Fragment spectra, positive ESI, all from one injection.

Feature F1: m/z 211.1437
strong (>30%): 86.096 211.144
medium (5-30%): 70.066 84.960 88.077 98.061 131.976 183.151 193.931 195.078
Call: [M+H]+ of C11H18N2O2; a weak lead is Cyclo(proline-leucine), CC(C)CC1NC(=O)C2CCCN2C1=O or something close to it. Class: Carboxylic acids and derivatives. Confidence 0.53. Eluted at 15 s.
Candidates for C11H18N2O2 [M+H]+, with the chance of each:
  Cyclo(proline-leucine), CC(C)CC1NC(=O)C2CCCN2C1=O 32%
  CC(C)CC1C(=O)NC2CCCN2C1=O 4%
  other 64%

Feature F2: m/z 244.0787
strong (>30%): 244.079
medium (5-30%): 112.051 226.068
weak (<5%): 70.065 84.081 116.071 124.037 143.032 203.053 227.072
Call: Precursor loses H2O to 226.068. [M+Na]+ of C8H15NO6; a weak lead is N-acetylglucosamine, CC(=O)NC1C(O)OC(CO)C(O)C1O or something close to it. Confidence 0.55. Eluted at 19 s.
Candidates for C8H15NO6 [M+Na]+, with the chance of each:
  N-acetylglucosamine, CC(=O)NC1C(O)OC(CO)C(O)C1O 36%
  N-Acetyl-D-Mannosamine, CC(=O)NC(C=O)C(O)C(O)C(O)CO 12%
  other 52%

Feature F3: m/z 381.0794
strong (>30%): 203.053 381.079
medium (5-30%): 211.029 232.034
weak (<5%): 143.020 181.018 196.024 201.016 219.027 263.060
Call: Assigned ions: 219.027 C9H8NaO5+, 203.053 C6H12NaO6+, 201.016 C9H6NaO4+, 143.020 C2H7O7+. Tentative composition C15H18NaO10+. Confidence 0.57. Eluted at 20 s.

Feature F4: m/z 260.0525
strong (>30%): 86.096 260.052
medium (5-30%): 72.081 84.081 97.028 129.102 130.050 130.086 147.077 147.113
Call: Tentative composition C8H15KNO6+. Another ion of the same compound would help confirm this. Confidence 0.70. Eluted at 20 s.

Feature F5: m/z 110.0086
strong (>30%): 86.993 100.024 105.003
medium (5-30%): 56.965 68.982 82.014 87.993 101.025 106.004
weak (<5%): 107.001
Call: Probably not a sample metabolite as such: magnesium adduct ion, MgC3H4NO2+. Confidence 0.96. Eluted at 21 s.

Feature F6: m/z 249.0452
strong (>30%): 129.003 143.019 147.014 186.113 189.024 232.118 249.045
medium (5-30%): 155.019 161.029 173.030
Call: Precursor loses C2H4O2 to 189.024. No formula scored well. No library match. Eluted at 21 s.

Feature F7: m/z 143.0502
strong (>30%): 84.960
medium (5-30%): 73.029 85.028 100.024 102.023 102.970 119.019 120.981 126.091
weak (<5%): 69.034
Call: No formula scored well. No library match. Eluted at 22 s.

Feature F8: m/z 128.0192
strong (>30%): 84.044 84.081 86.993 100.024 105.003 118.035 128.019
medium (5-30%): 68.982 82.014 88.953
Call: Probably not a sample metabolite as such: magnesium adduct ion, MgC3H6NO3+. Confidence 0.73. Eluted at 23 s.

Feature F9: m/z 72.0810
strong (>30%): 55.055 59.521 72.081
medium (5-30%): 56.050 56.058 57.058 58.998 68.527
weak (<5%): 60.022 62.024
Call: Precursor loses NH3 to 55.055. Tentative composition C4H10N+. Possibly formed in the source. Confidence 0.87. Eluted at 24 s.

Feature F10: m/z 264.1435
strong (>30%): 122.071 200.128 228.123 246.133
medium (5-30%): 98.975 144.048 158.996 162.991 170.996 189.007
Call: Precursor loses H2O to 246.133, 2 H2O to 228.123, CH2O2 + H2O to 200.128. Ion formula C11H22NO6+; adduct and structure open. A better scan would help confirm this. Eluted at 25 s.

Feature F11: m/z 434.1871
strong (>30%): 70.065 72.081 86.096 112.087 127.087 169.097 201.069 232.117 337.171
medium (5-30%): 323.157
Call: Fragments with one fitting formula: 127.087 C6H11N2O+, 72.081 C4H10N+, 70.065 C4H8N+. Possible markers: 70.065 (proline immonium). No formula scored well. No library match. Eluted at 31 s.

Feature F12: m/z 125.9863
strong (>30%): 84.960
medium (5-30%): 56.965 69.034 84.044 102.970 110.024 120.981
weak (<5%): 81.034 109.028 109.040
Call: Probably not a sample metabolite as such: calcium adduct ion, CaC3H4NO2+. Confidence 0.65. Eluted at 31 s.

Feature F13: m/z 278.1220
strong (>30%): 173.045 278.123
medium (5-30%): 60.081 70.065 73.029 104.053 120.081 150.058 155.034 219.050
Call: Precursor loses C3H9N to 219.050. Tentative composition C11H20NO7+. Confidence 0.53. Eluted at 32 s.
Candidates, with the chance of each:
  C[N+](C)(C)CCOC(=O)CC(O)(CC(=O)O)C(=O)O as [M]+ 30%
  C[N+](C)(C)CCOC(=O)C(O)(CC(=O)O)CC(=O)O as [M+H]+ 4%
  C[N+](C)(C)CCOC(=O)CC(C(=O)O)C(O)C(=O)O as [M]+ 4%
  C[N+](C)(C)CCOC(=O)C(O)C(CC(=O)O)C(=O)O as [M]+ 3%
  other 59%

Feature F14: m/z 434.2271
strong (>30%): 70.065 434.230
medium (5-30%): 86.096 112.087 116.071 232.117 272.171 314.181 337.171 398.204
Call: Fragments with one fitting formula: 116.071 C5H10NO2+, 86.096 C5H12N+, 70.065 C4H8N+. Possible markers: 86.096 (leucine or isoleucine immonium), 70.065 (proline immonium). No formula scored well. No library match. Eluted at 34 s.

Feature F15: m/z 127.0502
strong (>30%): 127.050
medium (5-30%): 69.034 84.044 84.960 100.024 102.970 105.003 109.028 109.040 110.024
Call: Precursor loses NH3 to 110.024, H2O to 109.040, HNCO to 84.044. Likely formula C5H6N2O2 ([M+H]+, ion C5H7N2O2+). Eluted at 35 s.

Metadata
Species: Mus musculus
Instrument: Q-Exactive
Preparation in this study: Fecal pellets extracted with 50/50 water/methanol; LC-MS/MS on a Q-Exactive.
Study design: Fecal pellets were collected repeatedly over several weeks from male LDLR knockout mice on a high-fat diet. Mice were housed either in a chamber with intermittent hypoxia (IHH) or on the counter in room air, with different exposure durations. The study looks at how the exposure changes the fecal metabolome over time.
Setting: On counter
Time: collection 7
Treatment: room air control
Dose: 6 weeks
Extract: 50/50 water/methanol
Genotype: LDLR knockout
Material: feces
Medium: high-fat diet
Cage: 8
Latitude and longitude as deposited: 32.84 N, 117.26 W
Project: Mouse Fecal Metabolites
Tags: Mouse, Fecal, Feces
